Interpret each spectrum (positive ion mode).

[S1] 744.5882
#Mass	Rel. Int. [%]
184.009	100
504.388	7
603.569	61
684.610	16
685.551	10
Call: Precursor loses C2H8NO4P to 603.569. Ion formula probably C42H83NO7P+. This scan alone may not settle the call. It comes off at 57.6 min.

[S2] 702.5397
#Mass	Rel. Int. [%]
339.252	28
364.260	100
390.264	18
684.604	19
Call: Ion formula probably C39H77NO7P+. Likely class: Glycerophospholipids. (p = 0.81). It comes off at 57.7 min.

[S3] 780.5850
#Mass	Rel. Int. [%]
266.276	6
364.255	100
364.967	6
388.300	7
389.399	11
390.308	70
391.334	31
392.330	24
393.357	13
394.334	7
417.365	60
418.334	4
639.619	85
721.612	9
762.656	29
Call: Composition C45H83NO7P+; not identified further. This scan alone may not settle the call. It comes off at 57.7 min.

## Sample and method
Source: Mus musculus
Mass spectrometer: LTQ Orbitrap Velos Pro
Preparation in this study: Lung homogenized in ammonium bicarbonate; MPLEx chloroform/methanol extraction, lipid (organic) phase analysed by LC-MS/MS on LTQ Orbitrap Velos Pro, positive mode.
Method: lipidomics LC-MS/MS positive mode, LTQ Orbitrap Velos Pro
Material: lung
Time: 1 days
Title: Mouse lung lipidomics response to a wild type infectious clone of H7N9 Influenza virus and mutants
MassIVE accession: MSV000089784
